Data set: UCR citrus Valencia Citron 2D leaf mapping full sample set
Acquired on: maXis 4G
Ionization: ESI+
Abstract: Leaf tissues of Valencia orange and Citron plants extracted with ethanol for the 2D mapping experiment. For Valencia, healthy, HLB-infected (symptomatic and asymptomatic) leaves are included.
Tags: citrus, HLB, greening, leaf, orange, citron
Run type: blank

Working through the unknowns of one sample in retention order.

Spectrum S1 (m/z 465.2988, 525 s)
339.287 100 C21H39O3+
201.050 15 C5H14O6P+
340.300 15
135.119 11
364.088 9
139.108 8
463.289 8
98.098 7
93.066 6
185.113 6
361.309 6
202.102 6
339.355 6
315.275 5
309.280 5 C20H37O2+
127.014 5 C2H8O4P+
275.201 5
440.058 5
461.209 5
337.162 5
236.044 4
339.218 4
Interpretation: Likely formula C23H45O7P ([M+H]+, ion C23H46O7P+).
Chance of each structure for C23H45O7P [M+H]+: CCCCCCCCC=CCCCCCCCC(=O)OCC(O)COP(=O)(O)OCC (38%); CCCCCCCCC=CCCCCCCCC(=O)OCC(O)COP(=O)(OC)OC (15%); CCCCCCCCCCCCCCCC=CC(=O)OCC(O)COP(=O)(O)OCC (5%); none of these (42%)

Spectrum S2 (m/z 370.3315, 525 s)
370.331 100 C22H44NO3+ (precursor)
106.085 45 C4H12NO2+
88.074 17 C4H10NO+
309.281 11
352.314 5
310.278 3
324.328 2
344.137 2
Interpretation: Best ion formula, uncertain: C22H44NO3+. This scan alone may not settle the call.

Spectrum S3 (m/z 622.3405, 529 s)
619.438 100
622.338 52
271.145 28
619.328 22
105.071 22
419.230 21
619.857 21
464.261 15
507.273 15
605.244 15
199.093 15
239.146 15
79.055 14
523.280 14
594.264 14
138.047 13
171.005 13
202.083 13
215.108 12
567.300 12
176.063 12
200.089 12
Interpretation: Small ions: 79.055 C6H7+.

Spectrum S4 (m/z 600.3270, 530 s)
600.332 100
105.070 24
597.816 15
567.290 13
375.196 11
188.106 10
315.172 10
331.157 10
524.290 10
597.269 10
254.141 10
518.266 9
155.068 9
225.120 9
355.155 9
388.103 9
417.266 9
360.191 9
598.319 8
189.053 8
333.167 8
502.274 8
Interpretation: Small ions: 105.070 C8H9+.

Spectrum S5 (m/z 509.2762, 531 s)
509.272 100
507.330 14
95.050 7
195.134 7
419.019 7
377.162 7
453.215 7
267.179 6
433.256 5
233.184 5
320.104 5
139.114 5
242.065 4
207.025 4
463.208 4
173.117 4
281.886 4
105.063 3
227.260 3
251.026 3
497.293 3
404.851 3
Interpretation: Mass differences fit C4H8 to 453.215. Small ions: 95.050 C6H7O+.

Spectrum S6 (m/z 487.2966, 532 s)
487.296 100 C29H44O4P+ (precursor)
431.235 82 C25H36O4P+ loss of C4H8
375.170 77 C21H28O4P+
319.109 40 C17H20O4P+
432.238 25
263.045 21 C13H12O4P+
376.173 17
320.114 7
264.048 4
Interpretation: [M+H]+ of C29H43O4P; best candidate, uncertain: CC(C)(C)c1cc2c(c(C(C)(C)C)c1)OP(=O)(O)Oc1c(cc(C(C)(C)C)cc1C(C)(C)C)C2. Likely class: Organic phosphoric acids and derivatives.
Chance of each structure for C29H43O4P [M+H]+: CC(C)(C)c1cc2c(c(C(C)(C)C)c1)OP(=O)(O)Oc1c(cc(C(C)(C)C)cc1C(C)(C)C)C2 (56%); COP1(=O)Oc2c(cc(C(C)(C)C)cc2C(C)(C)C)-c2cc(C(C)(C)C)cc(C(C)(C)C)c2O1 (3%); CC(C)(C)c1cc(C(C)(C)C)c2cc1Cc1cc(c(C(C)(C)C)cc1C(C)(C)C)OP(=O)(O)O2 (3%); none of these (38%)

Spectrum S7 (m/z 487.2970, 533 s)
375.171 100 C21H28O4P+
487.296 97 C29H44O4P+ (precursor)
431.233 85 C25H36O4P+ loss of C4H8
319.107 44 C17H20O4P+
263.044 40
376.177 34
432.239 25
320.112 8
377.176 5
433.246 4 C25H38O4P+ loss of C4H6
339.283 4
Interpretation: [M+H]+ of C29H43O4P; best candidate, uncertain: CC(C)(C)c1cc2c(c(C(C)(C)C)c1)OP(=O)(O)Oc1c(cc(C(C)(C)C)cc1C(C)(C)C)C2.
Chance of each structure for C29H43O4P [M+H]+: CC(C)(C)c1cc2c(c(C(C)(C)C)c1)OP(=O)(O)Oc1c(cc(C(C)(C)C)cc1C(C)(C)C)C2 (56%); COP1(=O)Oc2c(cc(C(C)(C)C)cc2C(C)(C)C)-c2cc(C(C)(C)C)cc(C(C)(C)C)c2O1 (3%); CC(C)(C)c1cc(C(C)(C)C)c2cc1Cc1cc(c(C(C)(C)C)cc1C(C)(C)C)OP(=O)(O)O2 (3%); none of these (38%)

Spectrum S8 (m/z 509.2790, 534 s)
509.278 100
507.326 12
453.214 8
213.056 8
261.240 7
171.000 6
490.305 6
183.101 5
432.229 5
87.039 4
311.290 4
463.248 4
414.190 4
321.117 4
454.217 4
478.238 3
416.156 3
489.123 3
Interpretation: Best ion formula, uncertain: C29H43NaO4P+. Another ion of the same compound would help confirm this.
